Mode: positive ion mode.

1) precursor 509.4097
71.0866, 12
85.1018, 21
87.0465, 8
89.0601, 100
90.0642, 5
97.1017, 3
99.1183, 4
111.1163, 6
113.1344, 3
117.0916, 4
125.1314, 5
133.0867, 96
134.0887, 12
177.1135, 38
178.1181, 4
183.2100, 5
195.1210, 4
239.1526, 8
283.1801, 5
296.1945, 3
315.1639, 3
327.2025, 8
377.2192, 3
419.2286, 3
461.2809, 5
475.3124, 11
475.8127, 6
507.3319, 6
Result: Tentative composition C27H57O8+. Estimated probability 0.52. Observed at 443 s.
Candidates for C27H56O8 [M+H]+, with the chance of each: CCCCCCCCCCCCCOCCOCCOCCOCCOCCOCCOCCO 0.21; CC(C)CCCCCCCCCCOCCOCCOCCOCCOCCOCCOCCO 0.04; something else 0.75
Peak assignments: 71.0866 C5H11+; 85.1018 C6H13+; 111.1163 C8H15+; 125.1314 C9H17+; 183.2100 C13H27+; 327.2025 C14H31O8+

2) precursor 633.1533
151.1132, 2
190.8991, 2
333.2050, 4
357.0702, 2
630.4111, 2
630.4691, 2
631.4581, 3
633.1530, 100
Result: Reads as siloxane background ion. A better scan would help confirm this. Estimated probability 0.93. Observed at 545 s.

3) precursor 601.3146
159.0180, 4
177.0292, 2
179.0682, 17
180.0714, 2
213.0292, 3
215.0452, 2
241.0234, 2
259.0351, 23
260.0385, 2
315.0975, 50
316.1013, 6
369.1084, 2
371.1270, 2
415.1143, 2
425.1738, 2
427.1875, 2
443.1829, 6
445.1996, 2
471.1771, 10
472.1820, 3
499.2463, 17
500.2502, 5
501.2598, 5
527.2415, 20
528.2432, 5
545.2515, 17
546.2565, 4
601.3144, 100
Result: Likely formula C28H51O10P ([M+Na]+, ion C28H51NaO10P+). A better scan would help confirm this. Estimated probability 0.78. Observed at 496 s.
Peak assignments: 159.0180 C4H9NaO3P+; 177.0292 C4H11NaO4P+; 179.0682 C8H12NaO3+; 425.1738 C19H31NaO7P+; 443.1829 C19H33NaO8P+; 471.1771 C20H33NaO9P+; 527.2415 C24H41NaO9P+ (loss of C4H10O); 545.2515 C24H43NaO10P+ (loss of C4H8); 601.3144 C28H51NaO10P+ precursor

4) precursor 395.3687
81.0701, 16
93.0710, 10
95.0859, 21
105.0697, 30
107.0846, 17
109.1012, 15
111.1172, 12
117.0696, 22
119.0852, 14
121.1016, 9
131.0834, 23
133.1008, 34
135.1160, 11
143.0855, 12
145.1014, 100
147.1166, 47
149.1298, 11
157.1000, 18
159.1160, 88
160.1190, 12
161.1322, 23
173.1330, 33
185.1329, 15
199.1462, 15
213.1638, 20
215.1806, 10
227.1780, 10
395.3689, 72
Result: Tentative composition C29H47+. Likely class: Steroids and steroid derivatives. Estimated probability 0.88. Observed at 556 s.
Candidates, with the chance of each: Ikshusterol, CCC(CCC(C)C1CCC2C3C(O)C=C4CC(O)CCC4(C)C3CCC12C)C(C)C as [M+H-2H2O]+ 0.19; Stigmast-4-ene-3,6-diol, CCC(CCC(C)C1CCC2C3CC(O)C4=CC(O)CCC4(C)C3CCC12C)C(C)C as [M+H-2H2O]+ 0.04; CCC(CCC(C)C1CCC2C3C=CC4=CC=CCC4(C)C3CCC12C)C(C)C as [M+H]+ 0.04; something else 0.73
Peak assignments: 81.0701 C6H9+; 93.0710 C7H9+; 95.0859 C7H11+; 105.0697 C8H9+; 107.0846 C8H11+; 109.1012 C8H13+; 111.1172 C8H15+; 117.0696 C9H9+; 119.0852 C9H11+; 121.1016 C9H13+; 133.1008 C10H13+; 135.1160 C10H15+; 143.0855 C11H11+; 145.1014 C11H13+; 147.1166 C11H15+; 157.1000 C12H13+; 159.1160 C12H15+; 161.1322 C12H17+; 173.1330 C13H17+; 185.1329 C14H17+; 199.1462 C15H19+; 213.1638 C16H21+; 215.1806 C16H23+; 227.1780 C17H23+; 395.3689 C29H47+ precursor

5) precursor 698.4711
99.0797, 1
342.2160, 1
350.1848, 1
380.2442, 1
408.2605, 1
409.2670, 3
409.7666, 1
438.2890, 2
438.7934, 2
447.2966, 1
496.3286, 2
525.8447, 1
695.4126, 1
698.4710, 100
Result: Tentative composition C38H69NO8P+. A better scan would help confirm this. Observed at 550 s.

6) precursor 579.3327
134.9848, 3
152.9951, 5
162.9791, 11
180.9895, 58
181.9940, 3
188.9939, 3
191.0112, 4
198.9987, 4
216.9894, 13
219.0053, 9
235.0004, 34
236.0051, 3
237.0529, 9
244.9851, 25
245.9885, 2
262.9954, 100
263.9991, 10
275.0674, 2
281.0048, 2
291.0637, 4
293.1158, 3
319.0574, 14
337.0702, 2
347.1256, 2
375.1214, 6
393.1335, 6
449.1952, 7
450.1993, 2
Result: Likely formula C28H51O10P ([M+H]+, ion C28H52O10P+). A better scan would help confirm this. Estimated probability 0.78. Observed at 497 s.
Candidates for C28H51O10P [M+H]+, with the chance of each: CCCCOC(=O)CC(C(=O)OCCCC)P(=O)(OCCCC)C(CC(=O)OCCCC)C(=O)OCCCC (in silico) 0.13; something else 0.87
Peak assignments: 152.9951 C3H6O5P+; 162.9791 C4H4O5P+; 180.9895 C4H6O6P+; 198.9987 C4H8O7P+; 216.9894 C7H6O6P+; 219.0053 C7H8O6P+; 244.9851 C8H6O7P+; 393.1335 C16H26O9P+; 449.1952 C20H34O9P+

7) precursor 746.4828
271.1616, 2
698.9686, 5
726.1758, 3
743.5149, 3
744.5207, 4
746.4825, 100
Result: Tentative composition C42H69NO8P+. A better scan would help confirm this. Observed at 548 s.

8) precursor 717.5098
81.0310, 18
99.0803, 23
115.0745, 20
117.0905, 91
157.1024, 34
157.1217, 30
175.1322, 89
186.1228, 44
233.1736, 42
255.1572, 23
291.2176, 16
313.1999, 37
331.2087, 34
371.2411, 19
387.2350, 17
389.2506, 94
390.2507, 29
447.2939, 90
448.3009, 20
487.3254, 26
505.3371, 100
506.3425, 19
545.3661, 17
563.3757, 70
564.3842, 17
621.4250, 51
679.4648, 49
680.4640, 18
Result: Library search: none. Tentative formulas, best first: C39H74O9P+, score 0.32. Observed at 554 s.

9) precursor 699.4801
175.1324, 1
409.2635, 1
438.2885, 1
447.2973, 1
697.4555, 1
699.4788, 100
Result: Tentative composition C38H69NO8P+. What was isolated is the M+1 isotope of that ion. Observed at 540 s.

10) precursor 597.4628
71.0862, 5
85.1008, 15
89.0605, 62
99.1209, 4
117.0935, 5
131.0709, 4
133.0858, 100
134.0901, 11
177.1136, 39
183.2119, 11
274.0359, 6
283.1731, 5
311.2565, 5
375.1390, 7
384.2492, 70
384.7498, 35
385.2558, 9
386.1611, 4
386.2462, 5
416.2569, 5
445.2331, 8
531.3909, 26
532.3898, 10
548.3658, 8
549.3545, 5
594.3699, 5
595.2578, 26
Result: Likely formula C31H64O10 ([M+H]+, ion C31H65O10+). Likely class: Organooxygen compounds. A better scan would help confirm this. Estimated probability 0.77. Observed at 452 s.
Candidates for C31H64O10 [M+H]+, with the chance of each: CCCCCCCCCCCCCOCCOCCOCCOCCOCCOCCOCCOCCOCCO 0.25; CCCCCCCCCCC(C)COCCOCCOCCOCCOCCOCCOCCOCCOCCO 0.03; CC(C)CCCCCCCCCCOCCOCCOCCOCCOCCOCCOCCOCCOCCO 0.03; something else 0.69
Peak assignments: 71.0862 C5H11+; 85.1008 C6H13+; 89.0605 C4H9O2+; 131.0709 C6H11O3+; 133.0858 C6H13O3+; 177.1136 C8H17O4+; 183.2119 C13H27+; 311.2565 C19H35O3+; 531.3909 C29H55O8+ (loss of C2H10O2)

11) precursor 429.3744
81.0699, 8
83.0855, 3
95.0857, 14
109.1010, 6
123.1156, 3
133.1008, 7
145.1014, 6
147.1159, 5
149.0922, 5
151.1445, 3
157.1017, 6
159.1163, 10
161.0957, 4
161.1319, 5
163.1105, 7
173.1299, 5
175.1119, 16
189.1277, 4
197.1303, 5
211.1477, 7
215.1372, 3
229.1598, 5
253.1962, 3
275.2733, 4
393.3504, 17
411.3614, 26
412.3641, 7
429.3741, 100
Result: [M+H]+ of C29H48O2; a weak lead is CCC(CCC(C)C1CCC2C3C(=O)C=C4CC(O)CCC4(C)C3CCC12C)C(C)C or something close to it. Likely class: Steroids and steroid derivatives. Estimated probability 0.50. Observed at 567 s.
Candidates for C29H48O2 [M+H]+, with the chance of each: CCC(CCC(C)C1CCC2C3C(=O)C=C4CC(O)CCC4(C)C3CCC12C)C(C)C 0.24; 6alpha-hydroxystigmast-4-en-3-one, CCC(CCC(C)C1CCC2C3CC(O)C4=CC(=O)CCC4(C)C3CCC12C)C(C)C 0.10; CCC(CCC(C)C1CCC2C3C(C=O)=C4CC(O)CCC4(C)C3CCC12C)C(C)C 0.05; something else 0.61
Peak assignments: 81.0699 C6H9+; 83.0855 C6H11+; 95.0857 C7H11+; 109.1010 C8H13+; 123.1156 C9H15+; 133.1008 C10H13+; 145.1014 C11H13+; 147.1159 C11H15+; 157.1017 C12H13+; 159.1163 C12H15+; 161.0957 C11H13O+; 161.1319 C12H17+; 163.1105 C11H15O+; 175.1119 C12H15O+; 189.1277 C13H17O+; 211.1477 C16H19+; 229.1598 C16H21O+; 275.2733 C20H35+; 393.3504 C29H45+ (loss of 2 H2O); 411.3614 C29H47O+ (loss of H2O); 429.3741 C29H49O2+ precursor

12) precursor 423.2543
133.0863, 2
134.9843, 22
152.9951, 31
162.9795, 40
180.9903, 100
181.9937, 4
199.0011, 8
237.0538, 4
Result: [M+H]+ of C20H39O7P; best candidate, uncertain: dibutyl 2-dibutoxyphosphorylbutanedioate, CCCCOC(=O)CC(C(=O)OCCCC)P(=O)(OCCCC)OCCCC. A better scan would help confirm this. Estimated probability 0.58. Observed at 452 s.
Candidates for C20H39O7P [M+H]+, with the chance of each: dibutyl 2-dibutoxyphosphorylbutanedioate, CCCCOC(=O)CC(C(=O)OCCCC)P(=O)(OCCCC)OCCCC 0.58; something else 0.42
Peak assignments: 134.9843 C3H4O4P+; 152.9951 C3H6O5P+; 162.9795 C4H4O5P+; 180.9903 C4H6O6P+

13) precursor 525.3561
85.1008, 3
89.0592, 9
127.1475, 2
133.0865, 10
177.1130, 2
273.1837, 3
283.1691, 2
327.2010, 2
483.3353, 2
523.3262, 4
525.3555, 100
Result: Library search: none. No formula scored well. Small ions: 127.1475 C9H19+, 89.0592 C4H9O2+, 85.1008 C6H13+. Observed at 464 s.

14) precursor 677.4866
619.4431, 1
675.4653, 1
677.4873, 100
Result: Tentative composition C35H70N2O8P+. Observed at 453 s.
Peak assignments: 619.4431 C32H64N2O7P+ (loss of C3H6O); 677.4873 C35H70N2O8P+ precursor

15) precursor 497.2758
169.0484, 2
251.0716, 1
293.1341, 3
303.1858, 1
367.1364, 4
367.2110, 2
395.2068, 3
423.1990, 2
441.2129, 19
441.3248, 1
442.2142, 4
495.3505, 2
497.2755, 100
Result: Tentative composition C28H43NaO4P+. This ion alone may not settle the call. Estimated probability 0.54. Observed at 465 s.
Peak assignments: 293.1341 C16H22O3P+; 441.2129 C24H35NaO4P+ (loss of C4H8); 497.2755 C28H43NaO4P+ precursor

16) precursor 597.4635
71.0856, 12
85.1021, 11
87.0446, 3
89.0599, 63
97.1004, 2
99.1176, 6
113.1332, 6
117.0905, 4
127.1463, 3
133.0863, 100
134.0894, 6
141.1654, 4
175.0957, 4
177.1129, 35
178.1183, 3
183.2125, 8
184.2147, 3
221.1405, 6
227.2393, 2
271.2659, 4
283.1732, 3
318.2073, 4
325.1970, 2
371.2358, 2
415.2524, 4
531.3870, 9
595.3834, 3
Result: Likely formula C31H64O10 ([M+H]+, ion C31H65O10+). Likely class: Organooxygen compounds. Estimated probability 0.80. Observed at 448 s.
Candidates for C31H64O10 [M+H]+, with the chance of each: CCCCCCCCCCCCCOCCOCCOCCOCCOCCOCCOCCOCCOCCO 0.35; CCCCCCCCCCC(C)COCCOCCOCCOCCOCCOCCOCCOCCOCCO 0.04; CC(C)CCCCCCCCCCOCCOCCOCCOCCOCCOCCOCCOCCOCCO 0.04; CCCCCCCC(CCCCC)OCCOCCOCCOCCOCCOCCOCCOCCOCCO 0.03; something else 0.54
Peak assignments: 71.0856 C5H11+; 85.1021 C6H13+; 89.0599 C4H9O2+; 99.1176 C7H15+; 113.1332 C8H17+; 133.0863 C6H13O3+; 177.1129 C8H17O4+; 183.2125 C13H27+; 221.1405 C10H21O5+; 415.2524 C18H39O10+; 531.3870 C29H55O8+ (loss of C2H10O2)

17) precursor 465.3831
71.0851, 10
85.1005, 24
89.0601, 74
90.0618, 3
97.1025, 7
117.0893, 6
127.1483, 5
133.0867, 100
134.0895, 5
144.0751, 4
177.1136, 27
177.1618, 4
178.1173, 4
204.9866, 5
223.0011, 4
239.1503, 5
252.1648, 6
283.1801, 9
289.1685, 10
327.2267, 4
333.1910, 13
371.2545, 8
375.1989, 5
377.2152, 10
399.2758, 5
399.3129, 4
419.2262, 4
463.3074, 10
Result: Likely formula C25H52O7 ([M+H]+, ion C25H53O7+). A better scan would help confirm this. Estimated probability 0.80. Observed at 442 s.
Candidates for C25H52O7 [M+H]+, with the chance of each: CCCCCCCCCCCCCOCCOCCOCCOCCOCCOCCO 0.24; CC(C)CCCCCCCCCCOCCOCCOCCOCCOCCOCCO 0.03; something else 0.73
Peak assignments: 71.0851 C5H11+; 85.1005 C6H13+; 97.1025 C7H13+; 117.0893 C6H13O2+; 127.1483 C9H19+; 239.1503 C10H23O6+; 399.3129 C23H43O5+ (loss of C2H10O2)

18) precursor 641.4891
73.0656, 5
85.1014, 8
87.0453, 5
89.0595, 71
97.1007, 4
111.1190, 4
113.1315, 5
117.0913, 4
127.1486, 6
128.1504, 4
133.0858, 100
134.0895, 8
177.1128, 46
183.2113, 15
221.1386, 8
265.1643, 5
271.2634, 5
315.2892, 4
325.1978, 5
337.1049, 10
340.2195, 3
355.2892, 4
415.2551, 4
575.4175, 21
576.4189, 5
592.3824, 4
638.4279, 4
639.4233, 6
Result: [M+H]+ of C33H68O11; a weak lead is C13-Alcohol-10-ethoxylate, CCCCCCCCCCCCCOCCOCCOCCOCCOCCOCCOCCOCCOCCOCCO or something close to it. Likely class: Organooxygen compounds. Estimated probability 0.51. Observed at 454 s.
Candidates for C33H68O11 [M+H]+, with the chance of each: C13-Alcohol-10-ethoxylate, CCCCCCCCCCCCCOCCOCCOCCOCCOCCOCCOCCOCCOCCOCCO 0.34; CC(C)CCCCCCCCCCOCCOCCOCCOCCOCCOCCOCCOCCOCCOCCO 0.03; something else 0.63
Peak assignments: 73.0656 C4H9O+; 85.1014 C6H13+; 87.0453 C4H7O2+; 89.0595 C4H9O2+; 113.1315 C8H17+; 117.0913 C6H13O2+; 127.1486 C9H19+; 133.0858 C6H13O3+; 177.1128 C8H17O4+; 183.2113 C13H27+; 221.1386 C10H21O5+; 265.1643 C12H25O6+; 271.2634 C17H35O2+; 575.4175 C31H59O9+ (loss of C2H10O2)

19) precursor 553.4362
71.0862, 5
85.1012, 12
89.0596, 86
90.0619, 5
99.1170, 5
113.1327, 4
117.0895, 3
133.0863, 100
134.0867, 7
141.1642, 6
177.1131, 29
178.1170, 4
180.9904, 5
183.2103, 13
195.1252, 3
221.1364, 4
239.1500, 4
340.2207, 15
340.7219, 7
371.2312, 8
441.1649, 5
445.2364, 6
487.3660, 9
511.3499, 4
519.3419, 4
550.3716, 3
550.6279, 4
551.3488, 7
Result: Tentative composition C29H61O9+. A better scan would help confirm this. Estimated probability 0.71. Observed at 451 s.
Candidates for C29H60O9 [M+H]+, with the chance of each: CCCCCCCCCCCCCOCCOCCOCCOCCOCCOCCOCCOCCO 0.23; CC(C)CCCCCCCCCCOCCOCCOCCOCCOCCOCCOCCOCCO 0.03; something else 0.74
Peak assignments: 71.0862 C5H11+; 85.1012 C6H13+; 89.0596 C4H9O2+; 99.1170 C7H15+; 113.1327 C8H17+; 133.0863 C6H13O3+; 141.1642 C10H21+; 177.1131 C8H17O4+; 183.2103 C13H27+; 371.2312 C16H35O9+; 487.3660 C27H51O7+ (loss of C2H10O2)

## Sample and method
Instrument: maXis
This injection: method: C18 RP-UHPLC, positive, Bruker maXis Impact; run type: blank
Project: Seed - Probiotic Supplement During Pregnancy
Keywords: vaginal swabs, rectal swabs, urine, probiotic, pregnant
